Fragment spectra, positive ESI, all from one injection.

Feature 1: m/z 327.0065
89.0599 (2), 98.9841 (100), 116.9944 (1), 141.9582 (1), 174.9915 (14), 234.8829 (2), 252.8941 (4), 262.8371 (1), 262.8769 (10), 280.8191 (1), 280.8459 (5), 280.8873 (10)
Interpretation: Likely formula C9H18Cl3O4P ([M+H]+, ion C9H19Cl3O4P+). Retention time: 9.8 min.

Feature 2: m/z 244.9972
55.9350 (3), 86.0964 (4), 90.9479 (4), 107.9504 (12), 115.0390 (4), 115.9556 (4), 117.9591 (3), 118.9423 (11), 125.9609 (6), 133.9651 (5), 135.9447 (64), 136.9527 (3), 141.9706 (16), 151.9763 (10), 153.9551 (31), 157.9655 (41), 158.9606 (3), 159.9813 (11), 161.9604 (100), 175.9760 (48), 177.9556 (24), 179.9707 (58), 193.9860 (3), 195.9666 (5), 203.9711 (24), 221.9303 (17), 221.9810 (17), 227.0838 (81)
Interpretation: Likely inorganic or metal-containing ion. Confidence 0.80. Retention time: 9.8 min.

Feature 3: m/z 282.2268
59.0496 (100, C3H7O+), 89.0600 (5, C4H9O2+ (loss of C9H23NO3)), 102.0877 (2), 103.0753 (86, C5H11O2+ (loss of C8H21NO3)), 107.9063 (2), 117.0904 (21, C6H13O2+ (loss of C7H19NO3)), 161.1165 (13), 217.9868 (3), 237.1691 (25, C11H25O5+ (loss of C2H7N))
Interpretation: Likely formula C13H28O5 ([M+NH4]+, ion C13H32NO5+). Likely class: Organooxygen compounds. Confidence 0.70. Retention time: 9.9 min.

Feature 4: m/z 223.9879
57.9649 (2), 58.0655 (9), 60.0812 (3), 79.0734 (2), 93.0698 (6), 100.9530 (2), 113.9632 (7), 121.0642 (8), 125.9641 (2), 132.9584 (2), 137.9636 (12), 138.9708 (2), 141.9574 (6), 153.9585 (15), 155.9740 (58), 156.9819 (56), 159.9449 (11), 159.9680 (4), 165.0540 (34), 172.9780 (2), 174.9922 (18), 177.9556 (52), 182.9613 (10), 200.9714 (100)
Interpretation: Likely inorganic or metal-containing ion. Confidence 0.80. Retention time: 10.0 min.

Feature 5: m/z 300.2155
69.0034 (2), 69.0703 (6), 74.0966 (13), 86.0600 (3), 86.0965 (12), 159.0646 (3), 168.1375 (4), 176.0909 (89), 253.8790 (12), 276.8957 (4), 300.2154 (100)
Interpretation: Candidate ion formulas, none certain: C16H30NO4+ (78% of fragment height). The first would be C16H29NO4 as [M+H]+. If C16H30NO4+: main product ions: 176.0909 C7H14NO4+, 168.1375 C10H18NO+, 86.0965 C5H12N+, 74.0966 C4H12N+, 69.0703 C5H9+. Retention time: 10.1 min.

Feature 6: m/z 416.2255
67.9475 (2), 67.9507 (1), 81.0703 (2), 84.0807 (1), 89.0600 (1), 99.0440 (1), 123.1164 (27, C9H15+), 159.0645 (9, C7H11O4+), 176.0915 (6, C7H14NO4+), 216.1221 (100, C10H18NO4+), 242.1384 (4), 416.2275 (14, precursor)
Interpretation: Likely formula C20H33NO8 ([M+H]+, ion C20H34NO8+). Confidence 0.81. Retention time: 10.1 min.
Structure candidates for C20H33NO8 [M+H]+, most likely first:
- COC(=O)CCC(=O)OCCN1C(C)(C)CC(OC(=O)CCC(=O)O)CC1(C)C (in silico), p=0.13
- other, p=0.87

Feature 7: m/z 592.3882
87.0441 (10, C4H7O2+), 89.0598 (100, C4H9O2+), 131.0699 (2), 133.0854 (55, C6H13O3+), 177.1118 (8, C8H17O4+)
Interpretation: Likely formula C26H54O13 ([M+NH4]+, ion C26H58NO13+). Likely class: Organooxygen compounds. Confidence 0.76. Retention time: 10.3 min.
Structure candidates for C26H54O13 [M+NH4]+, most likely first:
- CCOCCOCCOCCOCCOCCOCCOCCOCCOCCOCCOCCOCCO, p=0.43
- OCCOCCOCCOCCOCCOCCCCOCCOCCOCCOCCOCCOCCO, p=0.05
- other, p=0.52

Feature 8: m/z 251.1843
57.0340 (8, C3H5O+ (loss of C9H22O4)), 59.0496 (100, C3H7O+ (loss of C9H20O4)), 89.0603 (1), 98.9841 (69), 99.0808 (1), 117.0907 (13, C6H13O2+ (loss of C6H14O3)), 174.9913 (2)
Interpretation: Tentatively Tetrapropylene glycol, CC(O)COC(C)COC(C)COC(C)CO or a related isomer (C12H26O5, [M+H]+). Likely class: Organooxygen compounds. Confidence 0.51. Retention time: 10.3 min.
Structure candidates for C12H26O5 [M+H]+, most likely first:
- Tetrapropylene glycol, CC(O)COC(C)COC(C)COC(C)CO, p=0.28
- 3-[3-[3-(3-hydroxypropoxy)propoxy]propoxy]propan-1-ol, OCCCOCCCOCCCOCCCO, p=0.10
- CC(O)COCC(C)OC(C)COCC(C)O, p=0.06
- CC(O)COC(C)COCC(C)OCC(C)O, p=0.06
- 1-[2-[2-(2-hydroxypropoxy)propoxy]propoxy]propan-2-ol, CC(O)COCC(C)OCC(C)OCC(C)O, p=0.06
- other, p=0.44

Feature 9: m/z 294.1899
56.9057 (3), 57.0340 (7, C3H5O+), 59.0188 (3), 59.0497 (45, C3H7O+), 75.0443 (5, C3H7O2+), 97.0644 (7, C6H9O+ (loss of C7H19NO5)), 101.0596 (8, C5H9O2+ (loss of C8H19NO4)), 115.0751 (100, C6H11O2+ (loss of C7H17NO4)), 117.0907 (13, C6H13O2+ (loss of C7H15NO4)), 121.1012 (5, C9H13+ (loss of C4H15NO6)), 123.0803 (7, C8H11O+ (loss of C5H17NO5)), 143.0931 (5), 202.1068 (5), 208.9834 (8), 231.1579 (5, C12H23O4+ (loss of CH5NO2)), 252.9731 (25), 253.8789 (7), 270.9532 (4)
Interpretation: Likely formula C13H24O6 ([M+NH4]+, ion C13H28NO6+). Confidence 0.74. Retention time: 10.4 min.

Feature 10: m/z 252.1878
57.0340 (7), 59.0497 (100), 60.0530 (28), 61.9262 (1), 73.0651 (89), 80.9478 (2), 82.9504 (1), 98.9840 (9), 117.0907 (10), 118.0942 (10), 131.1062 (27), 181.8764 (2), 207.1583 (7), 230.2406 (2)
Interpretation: Unknown. Retention time: 10.5 min.

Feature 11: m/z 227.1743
55.0547 (15, C4H7+ (loss of C8H16N2O2)), 67.0827 (3), 68.0493 (3), 82.0654 (18, C5H8N+ (loss of C7H15NO2)), 83.0493 (5, C5H7O+ (loss of C7H16N2O)), 83.0857 (18, C6H11+ (loss of C6H12N2O2)), 90.9766 (5), 92.9336 (4), 100.1120 (96, C6H14N+ (loss of C6H9NO2)), 110.0600 (26, C6H8NO+ (loss of C6H15NO)), 111.0439 (20, C6H7O2+ (loss of C6H16N2)), 113.9633 (4), 114.0909 (14, C6H12NO+ (loss of C6H11NO)), 117.1384 (20, C6H17N2+ (loss of C6H6O2)), 128.0701 (14, C6H10NO2+ (loss of C6H13N)), 135.9539 (3), 141.1042 (4), 141.1137 (27), 155.1114 (19), 172.1559 (19), 182.1533 (23, C11H20NO+ (loss of CH3NO)), 199.1793 (36, C11H23N2O+ (loss of CO)), 209.1636 (33, C12H21N2O+ (loss of H2O)), 210.1485 (24, C12H20NO2+ (loss of NH3)), 213.1768 (100), 227.1747 (27, precursor)
Interpretation: Likely formula C12H22N2O2 ([M+H]+, ion C12H23N2O2+). Confidence 0.73. Retention time: 10.5 min.
Structure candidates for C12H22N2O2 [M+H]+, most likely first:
- 1,8-diazacyclotetradecane-2,7-dione, O=C1CCCCC(=O)NCCCCCCN1, p=0.42
- other, p=0.58

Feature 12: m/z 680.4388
66.9845 (2), 73.0653 (2), 87.0440 (12, C4H7O2+), 89.0598 (100, C4H9O2+), 131.0704 (2), 133.0853 (43, C6H13O3+), 158.8409 (2), 177.1117 (7, C8H17O4+), 380.9286 (2), 677.3372 (2)
Interpretation: Likely formula C30H62O15 ([M+NH4]+, ion C30H66NO15+). Likely class: Organooxygen compounds. Confidence 0.87. Retention time: 10.6 min.
Structure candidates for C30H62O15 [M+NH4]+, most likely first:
- CCOCCOCCOCCOCCOCCOCCOCCOCCOCCOCCOCCOCCOCCOCCO, p=0.43
- OCCOCCOCCOCCOCCOCCOCCCCOCCOCCOCCOCCOCCOCCOCCO, p=0.17
- other, p=0.40

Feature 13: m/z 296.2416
57.0341 (5, C3H5O+), 59.0496 (100, C3H7O+), 99.0805 (2), 117.0907 (39, C6H13O2+ (loss of C8H21NO3)), 135.1015 (2), 175.1321 (5), 251.1843 (12, C12H27O5+ (loss of C2H7N))
Interpretation: Likely formula C14H30O5 ([M+NH4]+, ion C14H34NO5+). Confidence 0.71. Retention time: 10.6 min.
Structure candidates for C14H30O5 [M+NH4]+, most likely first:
- CCOCC(C)OCC(C)OCC(C)OCC(C)O, p=0.27
- 2-[2-[2-(2-ethoxypropoxy)propoxy]propoxy]propan-1-ol, CCOC(C)COC(C)COC(C)COC(C)CO, p=0.08
- CCOCCCOCCCOCCCOCCCO (in silico), p=0.03
- other, p=0.62

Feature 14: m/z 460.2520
79.0918 (2), 89.0599 (2), 103.1082 (1), 158.0791 (2), 159.0645 (37, C7H11O4+), 184.1694 (2), 318.0517 (2), 320.1328 (29, C13H22NO8+ (loss of C9H16O)), 360.1635 (100, C16H26NO8+ (loss of C6H12O)), 460.2523 (39, precursor)
Interpretation: Tentative composition C22H38NO9+. A better scan would help confirm this. Confidence 0.73. Retention time: 10.6 min.
Structure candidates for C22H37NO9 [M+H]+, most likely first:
- COC(=O)CCC(=O)OCCOC(=O)CCC(=O)OCCN1C(C)(C)CC(O)CC1(C)C (in silico), p=0.11
- other, p=0.89

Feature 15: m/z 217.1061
57.0704 (8, C4H9+ (loss of C6H8O5)), 64.9779 (2), 71.0860 (11, C5H11+ (loss of C5H6O5)), 72.0447 (3), 83.0496 (3), 84.9595 (2), 85.0649 (2), 89.0598 (9, C4H9O2+ (loss of C6H8O3)), 96.1115 (2), 101.0597 (9, C5H9O2+ (loss of C5H8O3)), 111.0439 (46, C6H7O2+ (loss of C4H10O3)), 128.9505 (3), 129.0544 (16, C6H9O3+ (loss of C4H8O2)), 152.9368 (2), 155.0697 (86, C8H11O3+ (loss of C2H6O2)), 173.0802 (100, C8H13O4+ (loss of C2H4O)), 176.0134 (2), 193.9769 (2), 199.0960 (11, C10H15O4+ (loss of H2O)), 217.1059 (80, precursor)
Interpretation: [M+H]+ of C10H16O5; best candidate, uncertain: Lactone G (AA-DEG), O=C1CCCCC(=O)OCCOCCO1. Confidence 0.61. Retention time: 10.7 min.
Structure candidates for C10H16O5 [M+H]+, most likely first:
- Lactone G (AA-DEG), O=C1CCCCC(=O)OCCOCCO1, p=0.61
- other, p=0.39

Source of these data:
Source: Postechiella marina
MS platform: Q Exactive Plus
Study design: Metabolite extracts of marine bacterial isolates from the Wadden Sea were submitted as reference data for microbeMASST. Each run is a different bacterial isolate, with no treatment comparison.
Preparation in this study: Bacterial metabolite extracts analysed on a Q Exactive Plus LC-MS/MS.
Setting: Wadden Sea isolate
Material: bacterial metabolite extract
Dataset: microbeMASST submission MPI Bremen
